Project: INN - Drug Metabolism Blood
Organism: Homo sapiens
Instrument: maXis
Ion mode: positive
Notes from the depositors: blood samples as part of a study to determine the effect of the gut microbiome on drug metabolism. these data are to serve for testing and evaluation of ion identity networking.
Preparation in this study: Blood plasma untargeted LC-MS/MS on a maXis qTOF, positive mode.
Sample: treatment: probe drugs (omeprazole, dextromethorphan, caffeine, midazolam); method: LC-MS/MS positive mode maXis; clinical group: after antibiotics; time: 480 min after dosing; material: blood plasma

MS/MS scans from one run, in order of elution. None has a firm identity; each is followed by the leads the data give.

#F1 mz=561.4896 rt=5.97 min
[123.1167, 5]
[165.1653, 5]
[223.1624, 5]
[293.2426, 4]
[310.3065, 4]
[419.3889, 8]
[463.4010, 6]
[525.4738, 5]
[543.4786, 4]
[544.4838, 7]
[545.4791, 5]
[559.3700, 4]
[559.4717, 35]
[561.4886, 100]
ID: Tentative composition C36H65O4+. This scan alone may not settle the call.

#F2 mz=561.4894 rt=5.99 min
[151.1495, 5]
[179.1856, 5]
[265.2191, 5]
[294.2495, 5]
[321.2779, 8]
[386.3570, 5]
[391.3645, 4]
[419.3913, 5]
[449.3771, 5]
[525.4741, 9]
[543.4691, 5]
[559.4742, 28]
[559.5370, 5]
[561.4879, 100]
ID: Tentative composition C36H65O4+. This scan alone may not settle the call.

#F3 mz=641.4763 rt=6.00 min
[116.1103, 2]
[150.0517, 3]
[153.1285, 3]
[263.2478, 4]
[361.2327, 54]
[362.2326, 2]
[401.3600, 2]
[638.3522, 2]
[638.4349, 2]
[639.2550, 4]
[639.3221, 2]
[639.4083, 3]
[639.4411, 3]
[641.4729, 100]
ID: Tentative composition C40H65O6+. This scan alone may not settle the call.

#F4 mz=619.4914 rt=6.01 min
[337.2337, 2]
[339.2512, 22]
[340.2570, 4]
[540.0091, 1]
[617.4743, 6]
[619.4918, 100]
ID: Tentative composition C36H68NaO6+. This ion alone may not settle the call. (p = 0.76)

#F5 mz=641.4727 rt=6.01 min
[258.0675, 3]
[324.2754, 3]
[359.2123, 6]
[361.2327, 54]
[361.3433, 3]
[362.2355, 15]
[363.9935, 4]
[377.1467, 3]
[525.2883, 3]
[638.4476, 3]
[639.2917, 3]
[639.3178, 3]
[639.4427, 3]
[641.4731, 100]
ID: Tentative composition C40H65O6+. This scan alone may not settle the call.

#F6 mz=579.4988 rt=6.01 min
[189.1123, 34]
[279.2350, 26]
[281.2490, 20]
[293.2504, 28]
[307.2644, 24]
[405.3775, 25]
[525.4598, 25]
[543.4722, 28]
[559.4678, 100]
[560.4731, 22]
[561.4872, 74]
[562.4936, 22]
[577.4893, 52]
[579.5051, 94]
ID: Tentative composition C36H67O5+.

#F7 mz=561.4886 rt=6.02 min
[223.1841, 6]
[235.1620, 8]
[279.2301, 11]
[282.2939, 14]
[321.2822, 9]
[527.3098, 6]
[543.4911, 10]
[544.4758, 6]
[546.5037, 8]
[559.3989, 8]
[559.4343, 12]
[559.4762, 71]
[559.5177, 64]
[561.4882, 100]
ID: Tentative composition C36H65O4+.

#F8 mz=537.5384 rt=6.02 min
[281.2979, 14] C18H37N2+
[282.2793, 66] C18H36NO+
[283.2813, 19]
[284.2200, 7]
[299.3049, 35] C18H39N2O+
[353.2650, 7]
[471.7893, 7]
[487.4485, 9]
[489.8073, 8]
[503.4417, 10]
[519.4833, 11]
[534.4694, 9]
[535.4380, 6]
[537.5344, 100] C34H69N2O2+ precursor
ID: Tentative composition C34H69N2O2+. (p = 0.56).
Chance of each structure for C34H68N2O2 [M+H]+: N-[2-(hexadecanoylamino)ethyl]hexadecanamide, CCCCCCCCCCCCCCCC(=O)NCCNC(=O)CCCCCCCCCCCCCCC 0.22; 2-hexyl-N-[2-(2-hexyldecanoylamino)ethyl]decanamide, CCCCCCCCC(CCCCCC)C(=O)NCCNC(=O)C(CCCCCC)CCCCCCCC 0.03; something else 0.75

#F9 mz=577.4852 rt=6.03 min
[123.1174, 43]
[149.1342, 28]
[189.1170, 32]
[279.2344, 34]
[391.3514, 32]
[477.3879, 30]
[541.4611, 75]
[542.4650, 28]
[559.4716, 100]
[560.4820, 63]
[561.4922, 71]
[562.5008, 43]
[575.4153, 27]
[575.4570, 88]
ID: Tentative composition C36H65O5+.

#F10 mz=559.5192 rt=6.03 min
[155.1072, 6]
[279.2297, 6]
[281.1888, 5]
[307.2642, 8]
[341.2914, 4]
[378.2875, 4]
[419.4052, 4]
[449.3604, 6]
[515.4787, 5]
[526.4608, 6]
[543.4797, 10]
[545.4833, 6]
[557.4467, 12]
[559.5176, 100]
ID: Tentative composition C34H68N2NaO2+. This ion alone may not settle the call.

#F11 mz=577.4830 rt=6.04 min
[171.1057, 18]
[279.2327, 41] C18H31O2+
[299.2595, 22] C18H35O3+
[391.3607, 27] C26H47O2+
[405.3730, 19] C27H49O2+
[541.4628, 80] C36H61O3+
[542.4708, 27]
[543.4716, 18]
[559.4723, 95] C36H63O4+
[560.4793, 100]
[561.4896, 89]
[575.4611, 19]
[575.5105, 46]
[577.4825, 69] C36H65O5+ precursor
ID: Tentative composition C36H65O5+. (p = 0.80)

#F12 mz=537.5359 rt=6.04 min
[75.0708, 4]
[168.0418, 6]
[212.1000, 4]
[250.2211, 4]
[281.2956, 53] C18H37N2+
[282.2799, 100] C18H36NO+
[283.2831, 20]
[299.2516, 4]
[299.3062, 61] C18H39N2O+
[300.3112, 13]
[310.3175, 4]
[450.9614, 4]
[503.4384, 4]
[537.5387, 67] C34H69N2O2+ precursor
ID: [M+H]+ of C34H68N2O2; a weak lead is N-[2-(hexadecanoylamino)ethyl]hexadecanamide, CCCCCCCCCCCCCCCC(=O)NCCNC(=O)CCCCCCCCCCCCCCC or something close to it. This scan alone may not settle the call. (p = 0.63).
Chance of each structure for C34H68N2O2 [M+H]+: N-[2-(hexadecanoylamino)ethyl]hexadecanamide, CCCCCCCCCCCCCCCC(=O)NCCNC(=O)CCCCCCCCCCCCCCC 0.63; something else 0.37

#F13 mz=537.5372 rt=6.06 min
[207.1786, 3]
[281.2955, 38] C18H37N2+
[282.2805, 100] C18H36NO+
[283.2831, 26]
[299.3063, 55] C18H39N2O+
[300.3125, 14]
[535.3257, 6]
[535.4608, 3]
[537.5328, 53] C34H69N2O2+ precursor
ID: [M+H]+ of C34H68N2O2; a weak lead is N-[2-(hexadecanoylamino)ethyl]hexadecanamide, CCCCCCCCCCCCCCCC(=O)NCCNC(=O)CCCCCCCCCCCCCCC or something close to it. (p = 0.65).
Chance of each structure for C34H68N2O2 [M+H]+: N-[2-(hexadecanoylamino)ethyl]hexadecanamide, CCCCCCCCCCCCCCCC(=O)NCCNC(=O)CCCCCCCCCCCCCCC 0.65; something else 0.35

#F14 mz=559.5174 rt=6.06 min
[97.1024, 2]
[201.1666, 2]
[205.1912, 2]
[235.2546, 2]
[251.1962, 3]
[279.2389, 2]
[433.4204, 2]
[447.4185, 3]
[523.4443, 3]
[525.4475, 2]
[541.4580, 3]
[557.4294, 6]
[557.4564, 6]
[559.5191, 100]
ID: Composition C34H68N2NaO2+; not identified further. This ion alone may not settle the call.

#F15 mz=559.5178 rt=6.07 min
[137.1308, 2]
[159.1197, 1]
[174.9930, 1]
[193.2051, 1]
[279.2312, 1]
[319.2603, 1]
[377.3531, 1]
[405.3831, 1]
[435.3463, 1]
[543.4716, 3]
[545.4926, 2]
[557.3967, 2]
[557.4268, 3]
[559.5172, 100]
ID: Composition C34H68N2NaO2+; not identified further. This ion alone may not settle the call.

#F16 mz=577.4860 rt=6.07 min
[125.0963, 13] C8H13O+
[279.2358, 13]
[321.2787, 18] C21H37O2+
[524.4528, 14]
[541.4611, 15] C36H61O3+
[542.4634, 12]
[543.4758, 15]
[559.4727, 100] C36H63O4+
[560.4792, 22]
[561.4858, 38]
[574.4935, 13]
[575.4642, 22]
[575.5252, 18]
[577.4863, 31] C36H65O5+ precursor
ID: Tentative composition C36H65O5+. (p = 0.55)

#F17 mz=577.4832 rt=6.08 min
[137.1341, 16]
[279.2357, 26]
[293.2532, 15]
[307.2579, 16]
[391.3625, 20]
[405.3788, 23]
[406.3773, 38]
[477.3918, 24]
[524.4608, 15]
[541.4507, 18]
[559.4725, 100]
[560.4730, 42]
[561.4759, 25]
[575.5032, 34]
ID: Tentative composition C36H65O5+. This scan alone may not settle the call. Some main peaks are unassigned, so the spectrum may be mixed.

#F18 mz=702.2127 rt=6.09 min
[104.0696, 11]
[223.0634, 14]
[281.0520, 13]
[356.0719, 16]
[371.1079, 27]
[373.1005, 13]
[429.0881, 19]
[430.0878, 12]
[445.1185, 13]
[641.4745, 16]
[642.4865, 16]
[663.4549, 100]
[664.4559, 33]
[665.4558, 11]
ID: Likely siloxane background ion. This scan alone may not settle the call. (p = 0.93)

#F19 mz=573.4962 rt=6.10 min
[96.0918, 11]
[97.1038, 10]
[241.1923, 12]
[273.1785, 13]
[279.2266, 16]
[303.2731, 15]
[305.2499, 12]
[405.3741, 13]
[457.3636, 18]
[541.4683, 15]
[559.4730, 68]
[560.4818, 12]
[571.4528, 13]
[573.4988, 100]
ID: Mass differences fit CH4O to 541.4683. No formula scored well. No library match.

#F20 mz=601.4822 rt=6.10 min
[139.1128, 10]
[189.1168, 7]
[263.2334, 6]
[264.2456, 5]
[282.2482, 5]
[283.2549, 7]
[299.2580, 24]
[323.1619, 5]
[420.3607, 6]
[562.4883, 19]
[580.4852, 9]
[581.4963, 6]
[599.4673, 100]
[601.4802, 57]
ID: Tentative composition C38H65O5+. This scan alone may not settle the call.

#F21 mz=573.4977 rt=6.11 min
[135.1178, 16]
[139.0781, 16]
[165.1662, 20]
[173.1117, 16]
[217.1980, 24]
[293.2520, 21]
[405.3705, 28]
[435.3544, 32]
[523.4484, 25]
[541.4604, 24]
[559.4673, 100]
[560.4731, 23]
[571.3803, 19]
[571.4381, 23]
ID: By mass alone: 135.1178 C10H15+. No formula scored well. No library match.

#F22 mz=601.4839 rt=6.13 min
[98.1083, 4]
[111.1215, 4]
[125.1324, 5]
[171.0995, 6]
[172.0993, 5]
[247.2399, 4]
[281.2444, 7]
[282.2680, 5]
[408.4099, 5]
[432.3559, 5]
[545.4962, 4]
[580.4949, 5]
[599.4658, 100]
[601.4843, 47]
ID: Tentative composition C38H65O5+. This scan alone may not settle the call.

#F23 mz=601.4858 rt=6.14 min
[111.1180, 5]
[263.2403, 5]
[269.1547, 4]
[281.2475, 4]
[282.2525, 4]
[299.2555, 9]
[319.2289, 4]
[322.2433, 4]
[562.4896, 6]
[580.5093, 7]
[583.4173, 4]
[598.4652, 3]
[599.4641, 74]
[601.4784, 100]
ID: Tentative composition C38H65O5+. This scan alone may not settle the call.

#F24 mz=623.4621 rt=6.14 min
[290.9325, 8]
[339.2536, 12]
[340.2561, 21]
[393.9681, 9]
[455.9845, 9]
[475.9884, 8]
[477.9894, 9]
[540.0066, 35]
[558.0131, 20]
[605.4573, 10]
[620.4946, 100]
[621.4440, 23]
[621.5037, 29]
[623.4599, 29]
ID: Tentative composition C38H64NaO5+. This ion alone may not settle the call.

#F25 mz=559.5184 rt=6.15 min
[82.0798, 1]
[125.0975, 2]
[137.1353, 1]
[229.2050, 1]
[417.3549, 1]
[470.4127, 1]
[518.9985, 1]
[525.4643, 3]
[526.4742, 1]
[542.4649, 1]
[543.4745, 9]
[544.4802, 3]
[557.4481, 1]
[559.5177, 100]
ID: Composition C34H68N2NaO2+; not identified further. This ion alone may not settle the call.

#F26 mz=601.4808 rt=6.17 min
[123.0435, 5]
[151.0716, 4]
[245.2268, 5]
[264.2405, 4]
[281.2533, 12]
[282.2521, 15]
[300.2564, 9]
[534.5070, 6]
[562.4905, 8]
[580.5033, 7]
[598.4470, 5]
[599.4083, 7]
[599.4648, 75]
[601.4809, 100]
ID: Tentative composition C36H66NaO5+. This ion alone may not settle the call.

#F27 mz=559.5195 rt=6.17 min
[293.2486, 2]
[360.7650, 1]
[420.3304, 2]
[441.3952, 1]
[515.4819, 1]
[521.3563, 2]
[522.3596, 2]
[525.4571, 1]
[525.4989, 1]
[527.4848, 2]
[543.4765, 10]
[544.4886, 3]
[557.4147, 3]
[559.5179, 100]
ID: Composition C34H68N2NaO2+; not identified further. This ion alone may not settle the call.

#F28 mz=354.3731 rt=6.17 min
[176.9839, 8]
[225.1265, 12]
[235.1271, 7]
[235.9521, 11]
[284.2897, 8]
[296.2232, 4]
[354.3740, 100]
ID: Tentative composition C23H48NO+. This scan alone may not settle the call.

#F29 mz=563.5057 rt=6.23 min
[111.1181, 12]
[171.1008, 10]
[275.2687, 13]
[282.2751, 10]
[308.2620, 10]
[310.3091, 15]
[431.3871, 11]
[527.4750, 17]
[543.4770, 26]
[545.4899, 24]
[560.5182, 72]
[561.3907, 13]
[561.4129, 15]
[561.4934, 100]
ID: Tentative composition C36H67O4+. Some main peaks are unassigned, so the spectrum may be mixed.
